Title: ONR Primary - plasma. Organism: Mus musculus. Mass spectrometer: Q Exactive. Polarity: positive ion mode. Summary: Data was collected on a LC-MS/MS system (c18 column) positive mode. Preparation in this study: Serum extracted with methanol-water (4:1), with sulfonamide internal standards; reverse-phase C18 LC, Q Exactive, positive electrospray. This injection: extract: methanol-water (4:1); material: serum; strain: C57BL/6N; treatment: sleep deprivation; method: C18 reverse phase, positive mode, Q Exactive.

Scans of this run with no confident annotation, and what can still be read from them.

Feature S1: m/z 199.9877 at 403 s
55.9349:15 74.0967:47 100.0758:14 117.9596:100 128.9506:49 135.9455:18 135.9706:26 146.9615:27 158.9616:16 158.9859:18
Reads as inorganic or metal-containing ion.

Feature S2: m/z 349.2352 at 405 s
69.0702:6[C5H9+] 81.0701:9[C6H9+] 93.0699:6[C7H9+] 95.0854:11[C7H11+] 97.0649:6[C6H9O+] 109.1011:7[C8H13+] 121.1013:6[C9H13+] 125.0598:14[C7H9O2+] 331.2629:9 349.2355:100[precursor]
Tentative composition C19H34NaO4+. This scan alone may not settle the call.

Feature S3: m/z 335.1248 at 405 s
67.0546:50[C5H7+] 81.0701:100[C6H9+] 93.0698:28[C7H9+] 95.0854:92[C7H11+] 109.1015:36[C8H13+] 121.1011:30[C9H13+] 123.1168:26[C9H15+] 135.1166:27[C10H15+] 317.2840:29 335.1248:68[precursor]
Tentative composition C19H20NaO4+. This ion alone may not settle the call.

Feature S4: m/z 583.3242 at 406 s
57.0703:13[C4H9+] 71.0858:15[C5H11+] 81.0701:8[C6H9+] 85.1014:10[C6H13+] 95.0855:14[C7H11+] 97.1012:10[C7H13+] 98.9842:33[H4O4P+] 109.1011:10[C8H13+] 155.0104:100[C3H8O5P+] 341.3051:56[C21H41O3+]
Likely the lipid LPI 18:0 (C27H53O12P, [M+H-H2O]+).

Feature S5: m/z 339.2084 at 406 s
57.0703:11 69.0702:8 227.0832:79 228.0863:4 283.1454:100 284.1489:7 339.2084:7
Precursor loses C4H8 to 283.1454. Fragments with one fitting formula: 69.0702 C5H9+, 57.0703 C4H9+. Ranked ion formulas (unconfirmed): C20H32ClO2+, score 0.17.

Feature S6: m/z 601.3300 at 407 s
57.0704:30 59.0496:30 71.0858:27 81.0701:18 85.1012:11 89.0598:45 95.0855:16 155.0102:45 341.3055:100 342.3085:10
Fragments with one fitting formula: 95.0855 C7H11+, 89.0598 C4H9O2+, 85.1012 C6H13+, 81.0701 C6H9+, 71.0858 C5H11+, 59.0496 C3H7O+, 57.0704 C4H9+. Often a marker: 89.0598 (polyethylene glycol unit); isomers are possible.

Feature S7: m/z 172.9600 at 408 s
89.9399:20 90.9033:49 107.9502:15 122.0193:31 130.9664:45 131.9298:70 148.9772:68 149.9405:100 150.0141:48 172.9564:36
Reads as inorganic or metal-containing ion.

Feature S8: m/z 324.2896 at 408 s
57.0704:24[C4H9+] 67.0546:36[C5H7+] 69.0702:24[C5H9+] 71.0858:33[C5H11+] 81.0700:69[C6H9+] 83.0857:26[C6H11+] 95.0855:100[C7H11+] 109.1012:58[C8H13+] 123.1167:23[C9H15+] 307.2626:53[C20H35O2+ (loss of NH3)]
C20H38NO2+; most likely C20H34O2 as [M+NH4]+. No structure assigned.

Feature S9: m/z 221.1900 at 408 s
55.0184:32[C3H3O+] 67.0546:37[C5H7+] 81.0700:52[C6H9+] 95.0856:67[C7H11+] 109.1011:30[C8H13+] 138.9590:43 156.9695:73 179.9856:26 203.1795:35[C15H23+ (loss of H2O)] 221.1900:100[precursor]
C15H25O+; most likely C15H24O as [M+H]+. No structure assigned.

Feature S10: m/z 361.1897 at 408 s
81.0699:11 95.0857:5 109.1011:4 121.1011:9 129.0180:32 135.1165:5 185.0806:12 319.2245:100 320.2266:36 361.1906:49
Fragments with one fitting formula: 121.1011 C9H13+, 95.0857 C7H11+, 81.0699 C6H9+.

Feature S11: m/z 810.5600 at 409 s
57.0704:16[C4H9+] 71.0858:37[C5H11+] 85.1013:19[C6H13+] 87.0441:28[C4H7O2+] 89.0597:100[C4H9O2+] 121.0647:13[C8H9O+] 133.0858:50[C6H13O3+] 177.1121:13[C8H17O4+] 247.2055:19[C17H27O+] 291.2313:19[C19H31O2+]
Tentatively CCCCCCCCCc1ccc(OCCOCCOCCOCCOCCOCCOCCOCCOCCOCCOCCOCCOCCO)cc1 or a related isomer (C41H76O14, [M+NH4]+).
Possible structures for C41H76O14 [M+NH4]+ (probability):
- CCCCCCCCCc1ccc(OCCOCCOCCOCCOCCOCCOCCOCCOCCOCCOCCOCCOCCO)cc1 (23%)
- CCCCCCC(C)(C)c1ccc(OCCOCCOCCOCCOCCOCCOCCOCCOCCOCCOCCOCCOCCO)cc1 (5%)
- CCC(C)CCC(CC)c1ccc(OCCOCCOCCOCCOCCOCCOCCOCCOCCOCCOCCOCCOCCO)cc1 (5%)
- CCCCCC(C)(CC)c1ccc(OCCOCCOCCOCCOCCOCCOCCOCCOCCOCCOCCOCCOCCO)cc1 (3%)
- something else (64%)

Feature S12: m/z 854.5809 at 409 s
57.0703:15[C4H9+] 71.0858:34[C5H11+] 85.1012:25[C6H13+] 87.0441:39[C4H7O2+] 89.0597:100[C4H9O2+] 131.0700:11[C6H11O3+] 133.0859:63[C6H13O3+] 177.1126:16[C8H17O4+] 247.2057:16[C17H27O+] 291.2312:18[C19H31O2+]
Tentatively CCCCCCCCCc1ccc(OCCOCCOCCOCCOCCOCCOCCOCCOCCOCCOCCOCCOCCOCCO)cc1 or a related isomer (C43H80O15, [M+NH4]+). Likely class: Phenol ethers.
Possible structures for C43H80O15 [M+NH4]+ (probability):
- CCCCCCCCCc1ccc(OCCOCCOCCOCCOCCOCCOCCOCCOCCOCCOCCOCCOCCOCCO)cc1 (33%)
- CCC(C)CCC(CC)c1ccc(OCCOCCOCCOCCOCCOCCOCCOCCOCCOCCOCCOCCOCCOCCO)cc1 (6%)
- CCCCCCC(C)(C)c1ccc(OCCOCCOCCOCCOCCOCCOCCOCCOCCOCCOCCOCCOCCOCCO)cc1 (4%)
- something else (57%)

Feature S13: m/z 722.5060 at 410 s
57.0704:18[C4H9+] 71.0858:35[C5H11+] 85.1012:22[C6H13+] 87.0441:24[C4H7O2+] 89.0598:100[C4H9O2+] 121.0646:9[C8H9O+] 133.0860:62[C6H13O3+] 177.1125:13[C8H17O4+] 247.2056:19[C17H27O+] 291.2324:18[C19H31O2+]
Tentatively CCCCCCCCCc1ccc(OCCOCCOCCOCCOCCOCCOCCOCCOCCOCCOCCO)cc1 or a related isomer (C37H68O12, [M+NH4]+). Likely class: Phenol ethers.
Possible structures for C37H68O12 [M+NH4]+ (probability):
- CCCCCCCCCc1ccc(OCCOCCOCCOCCOCCOCCOCCOCCOCCOCCOCCO)cc1 (37%)
- CCCCCCC(C)(C)c1ccc(OCCOCCOCCOCCOCCOCCOCCOCCOCCOCCOCCO)cc1 (11%)
- CCC(C)CCC(CC)c1ccc(OCCOCCOCCOCCOCCOCCOCCOCCOCCOCCOCCO)cc1 (6%)
- something else (46%)

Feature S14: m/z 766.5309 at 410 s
57.0704:13[C4H9+] 71.0858:34[C5H11+] 85.1013:19[C6H13+] 87.0441:27[C4H7O2+] 89.0597:100[C4H9O2+] 121.0647:14[C8H9O+] 133.0859:58[C6H13O3+] 177.1122:11[C8H17O4+] 247.2054:20[C17H27O+] 291.2314:21[C19H31O2+]
Tentatively CCCCCCCCCc1ccc(OCCOCCOCCOCCOCCOCCOCCOCCOCCOCCOCCOCCO)cc1 or a related isomer (C39H72O13, [M+NH4]+). Likely class: Phenol ethers.
Possible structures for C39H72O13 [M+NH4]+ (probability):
- CCCCCCCCCc1ccc(OCCOCCOCCOCCOCCOCCOCCOCCOCCOCCOCCOCCO)cc1 (34%)
- CCCCCCC(C)(C)c1ccc(OCCOCCOCCOCCOCCOCCOCCOCCOCCOCCOCCOCCO)cc1 (10%)
- CCC(C)CCC(CC)c1ccc(OCCOCCOCCOCCOCCOCCOCCOCCOCCOCCOCCOCCO)cc1 (6%)
- CCCCC(CCCC)c1ccc(OCCOCCOCCOCCOCCOCCOCCOCCOCCOCCOCCOCCO)cc1 (3%)
- something else (47%)

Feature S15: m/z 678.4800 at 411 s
57.0703:14[C4H9+] 71.0858:34[C5H11+] 85.1012:23[C6H13+] 87.0441:24[C4H7O2+] 89.0597:100[C4H9O2+] 121.0650:13[C8H9O+] 133.0858:59[C6H13O3+] 177.1123:18[C8H17O4+] 247.2059:19[C17H27O+] 291.2318:24[C19H31O2+]
Tentatively CC(C)CCCCCCc1ccc(OCCOCCOCCOCCOCCOCCOCCOCCOCCOCCO)cc1 or a related isomer (C35H64O11, [M+NH4]+). Likely class: Phenol ethers.
Possible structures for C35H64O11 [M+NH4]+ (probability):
- CCCCCCCCCc1ccc(OCCOCCOCCOCCOCCOCCOCCOCCOCCOCCO)cc1 (29%)
- CCCCCCC(C)(C)c1ccc(OCCOCCOCCOCCOCCOCCOCCOCCOCCOCCO)cc1 (14%)
- CC(C)C(C)CC(C)(C)c1ccc(OCCOCCOCCOCCOCCOCCOCCOCCOCCOCCO)cc1 (6%)
- CC(C)CCCCCCc1ccc(OCCOCCOCCOCCOCCOCCOCCOCCOCCOCCO)cc1 (3%)
- something else (48%)

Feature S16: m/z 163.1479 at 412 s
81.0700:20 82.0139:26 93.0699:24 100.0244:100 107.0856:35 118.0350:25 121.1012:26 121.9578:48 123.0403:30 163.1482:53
Ion formula C12H19+; adduct and structure open. This scan alone may not settle the call.

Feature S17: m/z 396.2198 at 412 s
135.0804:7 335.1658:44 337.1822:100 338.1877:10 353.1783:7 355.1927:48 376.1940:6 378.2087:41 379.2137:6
Precursor loses H2O to 378.2087. Fragments with one fitting formula: 135.0804 C9H11O+.

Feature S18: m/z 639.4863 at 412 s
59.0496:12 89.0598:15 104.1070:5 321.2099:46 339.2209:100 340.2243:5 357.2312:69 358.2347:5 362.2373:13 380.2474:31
Fragments with one fitting formula: 89.0598 C4H9O2+, 59.0496 C3H7O+.

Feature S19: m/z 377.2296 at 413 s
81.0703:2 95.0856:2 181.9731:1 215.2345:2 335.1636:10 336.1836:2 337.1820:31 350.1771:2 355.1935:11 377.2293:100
Tentative composition C20H34NaO5+. This ion alone may not settle the call.

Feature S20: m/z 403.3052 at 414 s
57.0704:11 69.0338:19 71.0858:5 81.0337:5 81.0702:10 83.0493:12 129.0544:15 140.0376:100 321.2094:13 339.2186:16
Ion formula C22H43O6+; adduct and structure open. This scan alone may not settle the call. Much of the strong signal is not assigned to this ion.

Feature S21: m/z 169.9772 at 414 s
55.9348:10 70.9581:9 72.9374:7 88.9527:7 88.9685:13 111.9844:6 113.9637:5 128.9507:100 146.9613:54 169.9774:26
Reads as inorganic or metal-containing ion.

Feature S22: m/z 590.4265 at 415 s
57.0704:19[C4H9+] 71.0858:42[C5H11+] 85.1014:22[C6H13+] 87.0442:17[C4H7O2+] 89.0598:100 121.0648:25[C8H9O+] 133.0859:65 165.0911:18[C10H13O2+] 247.2054:22[C17H27O+] 291.2315:31[C19H31O2+]
Tentatively CCCCCCCCCc1ccc(OCCOCCOCCOCCOCCOCCOCCOCCO)cc1 or a related isomer (C31H56O9, [M+NH4]+). Likely class: Phenol ethers.
Possible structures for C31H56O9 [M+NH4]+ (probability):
- CCCCCCCCCc1ccc(OCCOCCOCCOCCOCCOCCOCCOCCO)cc1 (30%)
- CCCCCCC(C)(C)c1ccc(OCCOCCOCCOCCOCCOCCOCCOCCO)cc1 (20%)
- something else (50%)

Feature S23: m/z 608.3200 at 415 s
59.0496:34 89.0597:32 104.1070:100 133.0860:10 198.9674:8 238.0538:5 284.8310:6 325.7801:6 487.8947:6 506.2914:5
Fragments with one fitting formula: 133.0860 C6H13O3+, 104.1070 C5H14NO+, 89.0597 C4H9O2+, 59.0496 C3H7O+. Often a marker: 104.1070 (choline), 89.0597 (polyethylene glycol unit); isomers are possible.

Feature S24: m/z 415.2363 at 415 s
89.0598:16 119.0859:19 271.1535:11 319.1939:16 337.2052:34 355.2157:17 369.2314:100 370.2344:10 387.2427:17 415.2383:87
Precursor loses CO to 387.2427, CH2O2 to 369.2314, C2H4O2 to 355.2157. Fragments with one fitting formula: 119.0859 C9H11+, 89.0598 C4H9O2+. Often a marker: 89.0598 (polyethylene glycol unit); isomers are possible.

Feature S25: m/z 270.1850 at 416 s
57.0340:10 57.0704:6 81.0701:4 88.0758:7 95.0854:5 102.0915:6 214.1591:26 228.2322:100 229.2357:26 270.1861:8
Ion formula C18H24NO+; adduct and structure open. This scan alone may not settle the call. Much of the strong signal is not assigned to this ion.

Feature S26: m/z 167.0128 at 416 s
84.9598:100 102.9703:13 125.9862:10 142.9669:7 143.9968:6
Reads as inorganic or metal-containing ion.

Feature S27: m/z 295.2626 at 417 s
67.0546:41[C5H7+] 69.0702:47[C5H9+] 71.0858:44[C5H11+] 81.0700:58[C6H9+] 95.0856:59[C7H11+] 97.1012:36[C7H13+] 109.1012:41[C8H13+] 151.1119:37[C10H15O+] 245.2263:47[C18H29+ (loss of CH6O2)] 277.2160:100
Ion formula C19H35O2+; adduct and structure open. Likely class: Fatty Acyls.

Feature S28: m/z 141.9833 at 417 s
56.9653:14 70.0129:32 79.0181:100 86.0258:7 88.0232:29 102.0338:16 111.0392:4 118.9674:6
Fragments with one fitting formula: 79.0181 C5H3O+.

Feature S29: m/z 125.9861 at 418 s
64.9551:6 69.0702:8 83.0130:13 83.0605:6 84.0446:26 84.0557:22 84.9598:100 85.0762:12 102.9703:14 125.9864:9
Reads as inorganic or metal-containing ion. This scan alone may not settle the call.

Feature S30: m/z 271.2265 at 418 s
57.0704:26[C4H9+] 69.0703:27[C5H9+] 81.0701:24[C6H9+] 95.0855:26[C7H11+] 97.1011:14[C7H13+] 109.1013:31[C8H13+] 121.0647:52[C8H9O+] 133.1016:23[C10H13+] 225.2215:94[C15H29O+ (loss of CH2O2)] 229.2356:100
C16H31O3+; most likely C16H30O3 as [M+H]+. No structure assigned.
